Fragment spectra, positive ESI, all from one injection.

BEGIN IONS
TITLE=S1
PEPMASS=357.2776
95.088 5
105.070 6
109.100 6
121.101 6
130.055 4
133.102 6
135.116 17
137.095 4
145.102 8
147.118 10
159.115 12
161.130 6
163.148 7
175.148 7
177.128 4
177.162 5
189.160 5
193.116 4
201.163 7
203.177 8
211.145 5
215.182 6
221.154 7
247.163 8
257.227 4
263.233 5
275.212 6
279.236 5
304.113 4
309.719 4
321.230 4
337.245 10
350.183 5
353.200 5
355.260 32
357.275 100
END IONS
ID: Ion formula probably C24H37O2+. RT = 5.6 min

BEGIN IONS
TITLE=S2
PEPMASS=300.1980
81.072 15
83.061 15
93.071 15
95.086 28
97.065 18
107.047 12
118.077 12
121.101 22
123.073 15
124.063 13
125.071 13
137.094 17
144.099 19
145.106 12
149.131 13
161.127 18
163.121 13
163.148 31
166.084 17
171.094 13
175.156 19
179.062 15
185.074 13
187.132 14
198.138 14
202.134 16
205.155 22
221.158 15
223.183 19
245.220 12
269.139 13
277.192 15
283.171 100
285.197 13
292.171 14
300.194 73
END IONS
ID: Ion formula probably C16H30NO2S+. This scan alone may not settle the call. RT = 5.6 min

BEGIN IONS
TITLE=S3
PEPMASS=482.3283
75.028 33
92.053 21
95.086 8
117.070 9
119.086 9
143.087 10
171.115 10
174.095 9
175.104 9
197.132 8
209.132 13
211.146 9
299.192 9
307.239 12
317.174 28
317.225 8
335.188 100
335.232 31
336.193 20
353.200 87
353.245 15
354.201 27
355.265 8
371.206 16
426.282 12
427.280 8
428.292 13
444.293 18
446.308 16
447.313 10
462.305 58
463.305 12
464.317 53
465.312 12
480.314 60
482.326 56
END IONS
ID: Ion C27H48NO4S+, likely [M+H]+ of C27H47NO4S; structure open. RT = 5.7 min

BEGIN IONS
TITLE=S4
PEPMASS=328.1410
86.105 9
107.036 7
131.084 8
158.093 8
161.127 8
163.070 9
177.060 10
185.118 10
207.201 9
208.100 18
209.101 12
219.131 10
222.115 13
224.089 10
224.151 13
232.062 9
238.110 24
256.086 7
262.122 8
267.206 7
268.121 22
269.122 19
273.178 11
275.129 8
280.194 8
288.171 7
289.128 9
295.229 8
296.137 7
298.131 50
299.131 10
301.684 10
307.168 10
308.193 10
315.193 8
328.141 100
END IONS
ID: Mass differences fit CH2O to 298.131, C2H4O2 to 268.121. RT = 5.7 min

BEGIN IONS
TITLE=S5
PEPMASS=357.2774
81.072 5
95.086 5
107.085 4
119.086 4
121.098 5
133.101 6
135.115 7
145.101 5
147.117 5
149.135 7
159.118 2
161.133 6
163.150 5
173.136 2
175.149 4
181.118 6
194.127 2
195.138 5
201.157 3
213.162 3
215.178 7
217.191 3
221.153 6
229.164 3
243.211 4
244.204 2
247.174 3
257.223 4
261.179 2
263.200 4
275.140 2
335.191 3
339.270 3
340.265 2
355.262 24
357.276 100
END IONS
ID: Composition C24H37O2+; not identified further. RT = 5.7 min

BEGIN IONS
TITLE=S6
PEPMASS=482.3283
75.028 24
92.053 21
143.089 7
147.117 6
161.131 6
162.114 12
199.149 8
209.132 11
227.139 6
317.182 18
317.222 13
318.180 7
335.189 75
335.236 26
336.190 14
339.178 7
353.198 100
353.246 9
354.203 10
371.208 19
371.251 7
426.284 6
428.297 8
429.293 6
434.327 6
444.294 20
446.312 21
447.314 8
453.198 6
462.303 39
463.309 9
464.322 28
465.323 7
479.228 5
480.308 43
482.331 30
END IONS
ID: Composition C27H48NO4S+; not identified further. This scan alone may not settle the call. RT = 5.7 min

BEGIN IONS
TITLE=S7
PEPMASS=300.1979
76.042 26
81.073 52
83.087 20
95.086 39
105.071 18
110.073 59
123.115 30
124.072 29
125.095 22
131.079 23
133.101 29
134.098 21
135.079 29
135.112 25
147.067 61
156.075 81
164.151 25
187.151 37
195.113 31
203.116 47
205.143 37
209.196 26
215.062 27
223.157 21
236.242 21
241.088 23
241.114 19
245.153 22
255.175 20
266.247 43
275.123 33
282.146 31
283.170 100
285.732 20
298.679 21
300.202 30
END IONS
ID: Ion formula probably C16H30NO2S+. This scan alone may not settle the call. RT = 5.7 min

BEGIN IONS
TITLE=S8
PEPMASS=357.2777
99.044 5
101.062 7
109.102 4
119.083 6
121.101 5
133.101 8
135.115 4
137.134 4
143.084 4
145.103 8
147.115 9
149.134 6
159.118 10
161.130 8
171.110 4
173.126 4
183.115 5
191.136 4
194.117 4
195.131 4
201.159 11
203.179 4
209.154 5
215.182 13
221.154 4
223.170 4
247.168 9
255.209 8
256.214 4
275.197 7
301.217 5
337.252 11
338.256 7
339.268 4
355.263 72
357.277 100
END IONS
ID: Composition C24H37O2+; not identified further. This scan alone may not settle the call. RT = 5.7 min

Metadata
Source: Mus musculus
Mass spectrometer: maXis
Material: feces
Health: T1d, NASH driven HCC
Treatment: high-fat diet
Extract: ethanol-water (9:1)
Time: 6 months
Antibiotics: none
Method: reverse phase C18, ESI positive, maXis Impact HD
Strain: C57Bl/6
Study: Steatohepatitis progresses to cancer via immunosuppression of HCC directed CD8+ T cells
